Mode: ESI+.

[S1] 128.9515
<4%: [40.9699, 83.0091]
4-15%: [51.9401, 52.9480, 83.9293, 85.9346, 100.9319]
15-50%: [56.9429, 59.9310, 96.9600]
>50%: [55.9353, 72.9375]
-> Likely inorganic or metal-containing ion. Estimated probability 0.80.

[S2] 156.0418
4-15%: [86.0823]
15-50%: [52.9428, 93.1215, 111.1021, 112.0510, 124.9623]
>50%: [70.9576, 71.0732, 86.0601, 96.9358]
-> Neutral losses: CO2 to 112.0510. Formula: undetermined. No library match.

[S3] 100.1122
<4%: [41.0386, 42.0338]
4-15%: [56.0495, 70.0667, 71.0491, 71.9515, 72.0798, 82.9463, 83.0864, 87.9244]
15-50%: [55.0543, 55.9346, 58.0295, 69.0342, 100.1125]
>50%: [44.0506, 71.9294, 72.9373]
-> Ion formula C6H14N+; adduct and structure open. Much of the strong signal is not assigned to this ion.

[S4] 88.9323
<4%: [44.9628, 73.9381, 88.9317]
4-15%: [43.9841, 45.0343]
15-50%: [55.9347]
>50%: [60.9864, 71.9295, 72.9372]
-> Likely inorganic or metal-containing ion. Estimated probability 0.80.

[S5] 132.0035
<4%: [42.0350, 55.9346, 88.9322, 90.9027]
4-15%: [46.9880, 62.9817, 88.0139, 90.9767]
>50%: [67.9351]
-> Likely inorganic or metal-containing ion. Estimated probability 0.80.

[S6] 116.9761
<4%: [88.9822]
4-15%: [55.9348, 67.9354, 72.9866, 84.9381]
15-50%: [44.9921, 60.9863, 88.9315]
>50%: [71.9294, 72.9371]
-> Likely inorganic or metal-containing ion. Estimated probability 0.80.

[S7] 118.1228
4-15%: [46.0654 [C2H8N+], 71.9293, 89.9395]
15-50%: [45.0342 [C2H5O+], 72.9370, 74.0972 [C4H12N+], 100.1119 [C6H14N+], 118.1226 [C6H16NO+ (precursor)]]
>50%: [44.0499 [C2H6N+], 58.0654 [C3H8N+], 59.0732, 72.0809 [C4H10N+]]
-> Likely N,N-Diethylethanolamine, CCN(CC)CCO (C6H15NO, [M+H]+). Estimated probability 0.79.
Ranked candidates for C6H15NO [M+H]+: N,N-Diethylethanolamine, CCN(CC)CCO 0.79 | other 0.21

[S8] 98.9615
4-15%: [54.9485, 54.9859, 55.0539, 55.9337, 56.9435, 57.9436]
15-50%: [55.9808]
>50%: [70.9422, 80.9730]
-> Likely inorganic or metal-containing ion. Estimated probability 0.80.

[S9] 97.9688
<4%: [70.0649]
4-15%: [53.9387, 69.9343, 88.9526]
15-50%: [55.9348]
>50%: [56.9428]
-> Likely inorganic or metal-containing ion. Estimated probability 0.80.

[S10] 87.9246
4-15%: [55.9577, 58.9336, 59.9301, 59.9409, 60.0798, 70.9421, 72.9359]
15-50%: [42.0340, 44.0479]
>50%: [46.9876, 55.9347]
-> Likely inorganic or metal-containing ion. Estimated probability 0.80.

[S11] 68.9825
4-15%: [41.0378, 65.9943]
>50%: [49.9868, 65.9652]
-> Likely inorganic or metal-containing ion. Estimated probability 0.80.

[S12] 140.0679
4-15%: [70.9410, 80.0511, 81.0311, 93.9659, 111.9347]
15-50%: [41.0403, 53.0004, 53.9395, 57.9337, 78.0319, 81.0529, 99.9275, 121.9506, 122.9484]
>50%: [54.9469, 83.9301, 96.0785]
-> Ion formula probably C5H11NNaO2+. The call may need more than this one scan. Much of the strong signal is not assigned to this ion.

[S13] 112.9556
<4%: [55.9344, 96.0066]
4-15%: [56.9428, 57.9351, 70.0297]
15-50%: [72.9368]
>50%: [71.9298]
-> Likely inorganic or metal-containing ion. Estimated probability 0.80.

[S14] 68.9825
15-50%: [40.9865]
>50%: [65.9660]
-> Likely inorganic or metal-containing ion. Estimated probability 0.80.

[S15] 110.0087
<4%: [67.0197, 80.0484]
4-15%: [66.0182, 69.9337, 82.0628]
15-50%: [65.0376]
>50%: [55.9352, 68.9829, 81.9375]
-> Likely inorganic or metal-containing ion. Estimated probability 0.80.

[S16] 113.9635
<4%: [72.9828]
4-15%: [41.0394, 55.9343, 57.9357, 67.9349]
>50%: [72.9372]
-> Likely inorganic or metal-containing ion. Estimated probability 0.80.

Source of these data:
Source: Homo sapiens
MS platform: 6545 Q-TOF LC/MS
Study: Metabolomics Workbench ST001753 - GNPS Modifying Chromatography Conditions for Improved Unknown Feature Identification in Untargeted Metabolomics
